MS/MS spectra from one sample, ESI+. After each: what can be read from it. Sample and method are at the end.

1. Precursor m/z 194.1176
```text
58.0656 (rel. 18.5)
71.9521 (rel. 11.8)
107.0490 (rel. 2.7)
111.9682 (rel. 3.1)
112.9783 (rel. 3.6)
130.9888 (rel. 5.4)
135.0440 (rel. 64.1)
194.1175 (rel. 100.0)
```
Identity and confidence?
C11H16NO2+; most likely C11H16NO2 as [M]+. No structure assigned. Estimated probability 0.81. RT 190 s.
Peak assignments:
  58.0656 C3H8N+ loss of C8H8O2
  107.0490 C7H7O+ loss of C4H9NO
  135.0440 C8H7O2+ loss of C3H9N
  194.1175 precursor
Structure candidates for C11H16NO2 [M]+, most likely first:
  (4-carboxyphenyl)methyl-trimethylazanium, C[N+](C)(C)Cc1ccc(C(=O)O)cc1: 0.48
  (3-carboxyphenyl)methyl-trimethylazanium, C[N+](C)(C)Cc1cccc(C(=O)O)c1: 0.03
  other: 0.49

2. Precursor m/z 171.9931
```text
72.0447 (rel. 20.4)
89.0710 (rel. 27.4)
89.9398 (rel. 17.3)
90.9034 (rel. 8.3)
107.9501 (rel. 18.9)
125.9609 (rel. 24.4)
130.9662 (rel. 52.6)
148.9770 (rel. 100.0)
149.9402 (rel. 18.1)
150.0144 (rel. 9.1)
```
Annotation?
Likely inorganic or metal-containing ion. Estimated probability 0.80. RT 183 s.

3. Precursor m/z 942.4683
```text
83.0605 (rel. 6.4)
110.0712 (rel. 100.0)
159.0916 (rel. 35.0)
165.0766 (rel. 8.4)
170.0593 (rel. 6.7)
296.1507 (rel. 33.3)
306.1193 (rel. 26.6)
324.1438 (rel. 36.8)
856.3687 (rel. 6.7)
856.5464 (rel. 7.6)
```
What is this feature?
[M+H]+ of C43H63N11O13; a weak lead is CC(C)CC(NC(=O)C(CC(C)C)NC(=O)C(CO)NC(=O)C(C)NC(=O)C(CO)NC(=O)C(CCC(=O)O)NC(=O)C(Cc1c[nH]c2ccccc12)NC(=O)C(N)Cc1cnc[nH]1)C(=O)O or something close to it. Estimated probability 0.65. RT 189 s.
Peak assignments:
  83.0605 C4H7N2+
  110.0712 C5H8N3+
  159.0916 C10H11N2+
  170.0593 C11H8NO+
  296.1507 C16H18N5O+
  324.1438 C16H22NO6+
Structure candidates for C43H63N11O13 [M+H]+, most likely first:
  CC(C)CC(NC(=O)C(CC(C)C)NC(=O)C(CO)NC(=O)C(C)NC(=O)C(CO)NC(=O)C(CCC(=O)O)NC(=O)C(Cc1c[nH]c2ccccc12)NC(=O)C(N)Cc1cnc[nH]1)C(=O)O: 0.65
  other: 0.35

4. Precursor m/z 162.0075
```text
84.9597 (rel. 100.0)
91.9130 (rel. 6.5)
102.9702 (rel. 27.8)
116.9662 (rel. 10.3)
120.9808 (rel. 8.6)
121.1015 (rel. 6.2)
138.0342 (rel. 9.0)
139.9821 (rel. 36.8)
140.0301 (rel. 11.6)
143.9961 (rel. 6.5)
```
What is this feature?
Likely inorganic or metal-containing ion. Estimated probability 0.80. RT 157 s.

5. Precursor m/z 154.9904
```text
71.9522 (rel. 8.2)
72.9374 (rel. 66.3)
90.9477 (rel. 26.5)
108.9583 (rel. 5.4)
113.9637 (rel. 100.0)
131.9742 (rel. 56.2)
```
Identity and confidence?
Likely inorganic or metal-containing ion. Estimated probability 0.80. RT 184 s.

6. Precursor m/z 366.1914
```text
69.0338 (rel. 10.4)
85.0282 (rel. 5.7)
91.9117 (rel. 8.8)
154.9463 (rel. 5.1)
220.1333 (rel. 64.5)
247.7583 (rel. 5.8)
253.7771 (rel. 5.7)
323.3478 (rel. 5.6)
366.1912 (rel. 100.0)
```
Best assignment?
Ion formula probably C19H28NO6+. This scan alone may not settle the call. Estimated probability 0.82. RT 178 s.
Peak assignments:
  69.0338 C4H5O+
  85.0282 C4H5O2+
  220.1333 C13H18NO2+ loss of C6H10O4
  366.1912 precursor

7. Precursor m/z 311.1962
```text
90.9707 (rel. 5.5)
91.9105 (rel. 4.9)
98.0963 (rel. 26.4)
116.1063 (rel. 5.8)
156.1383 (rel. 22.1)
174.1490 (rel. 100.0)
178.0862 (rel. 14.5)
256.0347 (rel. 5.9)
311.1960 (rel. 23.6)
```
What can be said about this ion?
Ion formula probably C16H27N2O4+. Estimated probability 0.75. RT 163 s.
Peak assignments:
  98.0963 C6H12N+
  116.1063 C6H14NO+ loss of C10H13NO3
  156.1383 C9H18NO+ loss of C7H9NO3
  174.1490 C9H20NO2+ loss of C7H7NO2
  178.0862 C10H12NO2+ loss of C6H15NO2
  311.1960 precursor
Structure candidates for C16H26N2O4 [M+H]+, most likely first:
  CC(O)CN(CC(C)O)CC(C)OC(=O)Nc1ccccc1 (in silico): 0.15
  other: 0.85

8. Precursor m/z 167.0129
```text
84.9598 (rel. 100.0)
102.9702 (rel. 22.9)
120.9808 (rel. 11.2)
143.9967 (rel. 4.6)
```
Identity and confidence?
Reads as calcium adduct ion (CaC5H7N2O2+). Estimated probability 0.86. RT 193 s.

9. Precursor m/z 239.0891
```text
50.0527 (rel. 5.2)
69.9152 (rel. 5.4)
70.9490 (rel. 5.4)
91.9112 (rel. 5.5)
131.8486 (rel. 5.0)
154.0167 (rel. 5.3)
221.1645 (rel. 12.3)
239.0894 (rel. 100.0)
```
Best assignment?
Ion formula probably C10H16NaO5+. Another ion of the same compound would help confirm this. RT 165 s.

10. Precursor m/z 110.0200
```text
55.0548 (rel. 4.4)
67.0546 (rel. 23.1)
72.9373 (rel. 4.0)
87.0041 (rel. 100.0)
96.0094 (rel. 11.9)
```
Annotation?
Reads as magnesium adduct ion (MgC2H4N3O+). This scan alone may not settle the call. Estimated probability 0.90. RT 216 s.

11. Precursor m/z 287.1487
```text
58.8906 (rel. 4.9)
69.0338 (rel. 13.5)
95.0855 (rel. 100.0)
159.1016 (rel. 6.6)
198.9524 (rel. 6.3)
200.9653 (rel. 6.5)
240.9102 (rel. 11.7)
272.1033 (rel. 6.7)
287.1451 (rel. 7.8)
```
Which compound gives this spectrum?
Small ions: 159.1016 C8H15O3+, 95.0855 C7H11+, 69.0338 C4H5O+. Ranked ion formulas (unconfirmed): C14H23O6+, score 0.49. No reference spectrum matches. RT 187 s.

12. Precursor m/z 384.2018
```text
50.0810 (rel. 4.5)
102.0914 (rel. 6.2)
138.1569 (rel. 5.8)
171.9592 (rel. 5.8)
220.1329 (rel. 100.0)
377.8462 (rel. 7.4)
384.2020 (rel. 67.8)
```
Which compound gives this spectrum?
Ion formula probably C19H30NO7+. This scan alone may not settle the call. Estimated probability 0.86. RT 155 s.
Peak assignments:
  102.0914 C5H12NO+
  220.1329 C13H18NO2+ loss of C6H12O5
  384.2020 precursor

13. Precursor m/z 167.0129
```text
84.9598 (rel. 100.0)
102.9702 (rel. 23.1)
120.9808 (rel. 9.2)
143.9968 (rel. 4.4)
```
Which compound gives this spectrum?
Likely inorganic or metal-containing ion. Estimated probability 0.80. RT 162 s.

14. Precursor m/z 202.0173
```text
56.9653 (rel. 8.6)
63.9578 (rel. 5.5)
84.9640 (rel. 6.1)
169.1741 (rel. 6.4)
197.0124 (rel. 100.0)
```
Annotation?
Reads as calcium adduct ion (CaC9H8NO2+). Estimated probability 0.55. RT 179 s.

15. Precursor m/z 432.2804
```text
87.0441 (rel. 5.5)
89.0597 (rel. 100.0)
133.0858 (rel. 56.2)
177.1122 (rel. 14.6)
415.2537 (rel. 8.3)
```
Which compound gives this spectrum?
Likely Nonaethylene glycol, OCCOCCOCCOCCOCCOCCOCCOCCOCCO (C18H38O10, [M+NH4]+). Class: Organooxygen compounds. Estimated probability 0.88. RT 157 s.
Peak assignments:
  87.0441 C4H7O2+
  89.0597 C4H9O2+ (piece *CCOCCO)
  133.0858 C6H13O3+ (piece *CCOCCOCCO)
  177.1122 C8H17O4+ (piece *CCOCCOCCOCCO)
  415.2537 C18H39O10+ loss of NH3
Structure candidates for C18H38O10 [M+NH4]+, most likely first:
  Nonaethylene glycol, OCCOCCOCCOCCOCCOCCOCCOCCOCCO: 0.88
  other: 0.12

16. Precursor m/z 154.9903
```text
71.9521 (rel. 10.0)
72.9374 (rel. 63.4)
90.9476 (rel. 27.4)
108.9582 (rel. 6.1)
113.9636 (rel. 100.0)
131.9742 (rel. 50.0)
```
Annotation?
Likely inorganic or metal-containing ion. Estimated probability 0.80. RT 216 s.

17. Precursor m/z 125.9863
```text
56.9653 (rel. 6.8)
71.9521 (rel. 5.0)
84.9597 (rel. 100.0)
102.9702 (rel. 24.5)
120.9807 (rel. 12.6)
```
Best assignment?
Reads as calcium adduct ion (CaC3H4NO2+). Estimated probability 0.65. RT 174 s.

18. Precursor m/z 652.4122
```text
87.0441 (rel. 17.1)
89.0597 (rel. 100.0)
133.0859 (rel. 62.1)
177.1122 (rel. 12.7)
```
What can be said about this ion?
Likely HO-PEG14-OH, OCCOCCOCCOCCOCCOCCOCCOCCOCCOCCOCCOCCOCCOCCO (C28H58O15, [M+NH4]+). Class: Organooxygen compounds. Estimated probability 0.86. RT 186 s.
Peak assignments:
  87.0441 C4H7O2+
  89.0597 C4H9O2+ (piece *CCOCCO)
  133.0859 C6H13O3+ (piece *CCOCCOCCO)
  177.1122 C8H17O4+ (piece *CCOCCOCCOCCO)
Structure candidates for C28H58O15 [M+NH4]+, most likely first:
  HO-PEG14-OH, OCCOCCOCCOCCOCCOCCOCCOCCOCCOCCOCCOCCOCCOCCO: 0.86
  other: 0.14

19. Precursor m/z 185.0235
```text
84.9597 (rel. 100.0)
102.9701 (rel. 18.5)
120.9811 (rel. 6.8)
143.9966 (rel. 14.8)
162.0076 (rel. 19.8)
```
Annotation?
Reads as calcium adduct ion (CaC5H9N2O3+). Estimated probability 0.93. RT 171 s.

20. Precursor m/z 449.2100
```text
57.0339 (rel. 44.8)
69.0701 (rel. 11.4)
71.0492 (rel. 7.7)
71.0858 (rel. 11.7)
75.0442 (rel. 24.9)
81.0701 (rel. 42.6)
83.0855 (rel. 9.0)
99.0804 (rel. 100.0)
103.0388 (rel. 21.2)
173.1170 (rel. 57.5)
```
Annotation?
Small ions: 173.1170 C9H17O3+, 103.0388 C4H7O3+, 99.0804 C6H11O+, 83.0855 C6H11+, 81.0701 C6H9+, 75.0442 C3H7O2+, 71.0858 C5H11+, 71.0492 C4H7O+, 69.0701 C5H9+, 57.0339 C3H5O+. No confident formula. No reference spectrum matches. RT 174 s.

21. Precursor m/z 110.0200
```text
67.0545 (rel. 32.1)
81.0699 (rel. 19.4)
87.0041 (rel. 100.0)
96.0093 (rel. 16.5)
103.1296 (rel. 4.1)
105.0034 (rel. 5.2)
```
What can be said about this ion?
No confident formula. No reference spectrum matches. RT 184 s.

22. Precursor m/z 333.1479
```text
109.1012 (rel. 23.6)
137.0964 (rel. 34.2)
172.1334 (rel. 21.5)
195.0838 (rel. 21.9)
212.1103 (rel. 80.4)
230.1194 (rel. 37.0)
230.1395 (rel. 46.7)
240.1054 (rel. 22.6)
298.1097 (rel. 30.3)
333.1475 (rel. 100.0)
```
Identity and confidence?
C14H25N2O5S+; most likely C14H24N2O5S as [M+H]+. No structure assigned. Class: Carboxylic acids and derivatives. Estimated probability 0.89. RT 183 s.
Peak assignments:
  109.1012 C8H13+
  137.0964 C9H13O+ loss of C5H12N2O4S
  172.1334 C9H18NO2+ loss of C5H7NO3S
  195.0838 C11H15OS+ loss of C3H10N2O4
  212.1103 C11H18NOS+ loss of C3H7NO4
  230.1395 C11H20NO4+ loss of C3H5NOS
  240.1054 C12H18NO2S+ loss of C2H7NO3
  298.1097 C14H20NO4S+ loss of H2O + NH3
  333.1475 precursor
Structure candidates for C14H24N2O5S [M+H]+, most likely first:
  O=C(O)CCCCCCCC1NC(C(=O)NCC(=O)O)CS1 (in silico): 0.17
  other: 0.83

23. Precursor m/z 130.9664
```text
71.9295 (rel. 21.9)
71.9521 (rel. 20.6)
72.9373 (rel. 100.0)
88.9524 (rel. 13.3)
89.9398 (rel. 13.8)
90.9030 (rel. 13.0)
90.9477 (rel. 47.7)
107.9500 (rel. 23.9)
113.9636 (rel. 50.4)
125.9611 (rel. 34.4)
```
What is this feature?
Likely inorganic or metal-containing ion. Estimated probability 0.80. RT 178 s.

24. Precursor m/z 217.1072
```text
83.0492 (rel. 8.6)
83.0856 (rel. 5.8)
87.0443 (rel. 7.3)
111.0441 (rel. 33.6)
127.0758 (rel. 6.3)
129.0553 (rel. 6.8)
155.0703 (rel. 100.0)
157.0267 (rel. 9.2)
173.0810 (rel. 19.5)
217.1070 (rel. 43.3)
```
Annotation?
[M+H]+ of C10H16O5; best candidate, uncertain: Lactone G (AA-DEG), O=C1CCCCC(=O)OCCOCCO1. Estimated probability 0.61. RT 165 s.
Peak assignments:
  83.0492 C5H7O+ loss of C5H10O4
  83.0856 C6H11+ loss of C4H6O5
  87.0443 C4H7O2+ loss of C6H10O3
  111.0441 C6H7O2+ loss of C4H10O3
  127.0758 C7H11O2+ loss of C3H6O3
  129.0553 C6H9O3+ loss of C4H8O2
  155.0703 C8H11O3+ loss of C2H6O2
  173.0810 C8H13O4+ loss of C2H4O
  217.1070 precursor
Structure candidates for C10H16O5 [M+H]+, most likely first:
  Lactone G (AA-DEG), O=C1CCCCC(=O)OCCOCCO1: 0.61
  other: 0.39

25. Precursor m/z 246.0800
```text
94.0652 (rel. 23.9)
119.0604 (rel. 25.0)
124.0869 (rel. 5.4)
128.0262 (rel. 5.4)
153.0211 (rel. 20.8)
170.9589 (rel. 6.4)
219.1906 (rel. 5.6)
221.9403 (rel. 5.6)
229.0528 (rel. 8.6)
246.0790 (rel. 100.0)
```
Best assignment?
C13H13ClN3+; most likely C13H12ClN3 as [M+H]+. No structure assigned. Class: Benzene and substituted derivatives. Estimated probability 0.79. RT 173 s.
Peak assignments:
  94.0652 C6H8N+ loss of C7H5ClN2
  119.0604 C7H7N2+ loss of C6H6ClN
  124.0869 C6H10N3+ loss of C7H3Cl
  128.0262 C6H7ClN+ loss of C7H6N2
  153.0211 C7H6ClN2+ loss of C6H7N
  229.0528 C13H10ClN2+ loss of NH3
  246.0790 precursor

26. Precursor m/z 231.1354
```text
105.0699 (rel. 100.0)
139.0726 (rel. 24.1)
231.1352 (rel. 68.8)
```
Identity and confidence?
[M+H]+ of C11H14N6; best candidate, uncertain: 2-N-[(2-methylphenyl)methyl]-1,3,5-triazine-2,4,6-triamine, Cc1ccccc1CNc1nc(N)nc(N)n1. Class: Benzene and substituted derivatives. Estimated probability 0.51. RT 161 s.
Structure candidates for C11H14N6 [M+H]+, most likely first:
  2-N-[(2-methylphenyl)methyl]-1,3,5-triazine-2,4,6-triamine, Cc1ccccc1CNc1nc(N)nc(N)n1: 0.51
  2-N-[(4-methylphenyl)methyl]-1,3,5-triazine-2,4,6-triamine, Cc1ccc(CNc2nc(N)nc(N)n2)cc1: 0.04
  other: 0.45

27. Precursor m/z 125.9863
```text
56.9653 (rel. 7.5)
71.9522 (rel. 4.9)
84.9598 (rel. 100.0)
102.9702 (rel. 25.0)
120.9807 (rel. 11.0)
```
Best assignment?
Reads as calcium adduct ion (CaC3H4NO2+). Estimated probability 0.65. RT 211 s.

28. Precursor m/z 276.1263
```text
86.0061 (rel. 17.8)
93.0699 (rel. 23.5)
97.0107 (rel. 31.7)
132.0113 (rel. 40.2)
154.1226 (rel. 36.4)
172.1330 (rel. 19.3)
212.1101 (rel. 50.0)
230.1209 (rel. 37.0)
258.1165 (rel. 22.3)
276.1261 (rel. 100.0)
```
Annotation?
[M+H]+ of C12H21NO4S; best candidate, uncertain: 2-(7-carboxyheptyl)-1,3-thiazolidine-4-carboxylic acid, O=C(O)CCCCCCCC1NC(C(=O)O)CS1. Class: Carboxylic acids and derivatives. Estimated probability 0.68. RT 168 s.
Peak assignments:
  86.0061 C3H4NS+ loss of C9H18O4
  93.0699 C7H9+ loss of C5H13NO4S
  97.0107 C5H5S+ loss of C7H17NO4
  132.0113 C4H6NO2S+ loss of C8H16O2
  154.1226 C9H16NO+ loss of C3H6O3S
  172.1330 C9H18NO2+ loss of C3H4O2S
  212.1101 C11H18NOS+ loss of CH2O2 + H2O
  230.1209 C11H20NO2S+ loss of CH2O2
  258.1165 C12H20NO3S+ loss of H2O
  276.1261 precursor
Structure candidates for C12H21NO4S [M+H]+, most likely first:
  2-(7-carboxyheptyl)-1,3-thiazolidine-4-carboxylic acid, O=C(O)CCCCCCCC1NC(C(=O)O)CS1: 0.68
  other: 0.32

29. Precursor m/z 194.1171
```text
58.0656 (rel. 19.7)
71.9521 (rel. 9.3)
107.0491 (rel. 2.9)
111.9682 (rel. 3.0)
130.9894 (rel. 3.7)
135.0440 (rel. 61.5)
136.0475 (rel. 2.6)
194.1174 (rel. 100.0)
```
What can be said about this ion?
C11H16NO2+; most likely C11H16NO2 as [M]+. No structure assigned. Estimated probability 0.81. RT 159 s.
Peak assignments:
  58.0656 C3H8N+ loss of C8H8O2
  107.0491 C7H7O+ loss of C4H9NO
  135.0440 C8H7O2+ loss of C3H9N
  194.1174 precursor
Structure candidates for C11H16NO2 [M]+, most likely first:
  (4-carboxyphenyl)methyl-trimethylazanium, C[N+](C)(C)Cc1ccc(C(=O)O)cc1: 0.48
  (3-carboxyphenyl)methyl-trimethylazanium, C[N+](C)(C)Cc1cccc(C(=O)O)c1: 0.03
  other: 0.49

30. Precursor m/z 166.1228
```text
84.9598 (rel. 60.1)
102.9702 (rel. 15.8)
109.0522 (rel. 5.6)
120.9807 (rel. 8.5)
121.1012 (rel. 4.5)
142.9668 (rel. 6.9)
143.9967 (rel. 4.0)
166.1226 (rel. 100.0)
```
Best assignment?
Ion formula probably C10H16NO+. RT 156 s.

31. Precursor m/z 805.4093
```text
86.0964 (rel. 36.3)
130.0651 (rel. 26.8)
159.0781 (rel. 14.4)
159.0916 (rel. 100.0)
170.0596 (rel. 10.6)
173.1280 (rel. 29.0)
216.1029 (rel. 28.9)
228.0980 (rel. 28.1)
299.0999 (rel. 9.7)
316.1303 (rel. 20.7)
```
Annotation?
[M+H]+ of C37H56N8O12; a weak lead is CC(C)CC(NC(=O)C(C)NC(=O)C(CO)NC(=O)C(CC(C)C)NC(=O)C(Cc1c[nH]c2ccccc12)NC(=O)C(CCC(=O)O)NC(=O)C(N)CO)C(=O)O or something close to it. Class: Polypeptides. Estimated probability 0.51. RT 205 s.
Peak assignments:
  86.0964 C5H12N+
  130.0651 C9H8N+
  159.0781 C9H9N3+•
  159.0916 C10H11N2+
  170.0596 C11H8NO+
  173.1280 C8H17N2O2+
  228.0980 C9H14N3O4+
  299.0999 C12H11N8O2+
  316.1303 C17H14N7+

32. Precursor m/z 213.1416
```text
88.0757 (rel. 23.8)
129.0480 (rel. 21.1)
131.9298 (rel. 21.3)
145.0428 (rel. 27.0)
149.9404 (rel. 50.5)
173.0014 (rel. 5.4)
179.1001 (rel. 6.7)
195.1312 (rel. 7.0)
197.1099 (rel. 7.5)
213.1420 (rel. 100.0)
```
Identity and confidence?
Mass differences fit H2O to 195.1312. No confident formula. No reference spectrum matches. RT 208 s.

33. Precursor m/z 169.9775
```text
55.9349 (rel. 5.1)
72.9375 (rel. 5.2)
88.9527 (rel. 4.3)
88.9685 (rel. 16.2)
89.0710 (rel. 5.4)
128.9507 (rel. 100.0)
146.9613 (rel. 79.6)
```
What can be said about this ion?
Likely inorganic or metal-containing ion. Estimated probability 0.80. RT 199 s.

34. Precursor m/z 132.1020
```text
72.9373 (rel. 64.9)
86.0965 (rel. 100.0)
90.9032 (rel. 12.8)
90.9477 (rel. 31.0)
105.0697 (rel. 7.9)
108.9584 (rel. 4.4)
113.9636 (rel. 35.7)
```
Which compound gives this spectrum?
[M+H]+ of C6H13NO2; a weak lead is Leucine, CC(C)CC(N)C(=O)O or something close to it. Much of the strong signal is not assigned to this ion. RT 204 s.

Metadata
Organism: Homo sapiens
MS platform: Q Exactive
This injection: time: Visit2; method: C18 positive mode Q Exactive; material: blood plasma; sampling clock time: 23:15; clinical group: sleep deprivation; extract: methanol-water (4:1)
Title: ONR Primary - Human-Plasma
MassIVE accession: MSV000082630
